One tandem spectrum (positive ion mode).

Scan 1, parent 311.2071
81.0699 19 C6H9+
89.0599 100 C4H9O2+
93.0701 27 C7H9+
99.0443 42 C5H7O2+
99.0808 45 C6H11O+
109.0651 18 C7H9O+
123.0803 19 C8H11O+
125.0961 49 C8H13O+
133.0860 29 C6H13O3+
133.1012 17 C10H13+
147.1171 17 C11H15+
149.0964 16 C10H13O+
177.1122 16 C8H17O4+
189.1273 15
195.1230 16 C8H19O5+
208.0965 22
232.0965 19
311.2085 18 C14H31O7+ precursor
Interpretation: C14H31O7+; most likely C14H30O7 as [M+H]+. No structure assigned. A better scan would help confirm this. Retention time: 203 s.
Chance of each structure for C14H30O7 [M+H]+: CCC(CO)(COCCO)COCCOCCOCCO (in silico): 0.12; CCC(CO)(CO)COCCOCCOCCOCCO: 0.04; other: 0.84

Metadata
Species named by the depositors: Cyanobacteria
Instrument: Q Exactive
Preparation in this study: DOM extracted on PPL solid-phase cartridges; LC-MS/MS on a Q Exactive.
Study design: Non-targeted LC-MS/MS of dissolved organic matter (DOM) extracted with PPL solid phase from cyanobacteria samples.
Extract: PPL solid phase extraction
Material: dissolved organic matter PPL extract
Project: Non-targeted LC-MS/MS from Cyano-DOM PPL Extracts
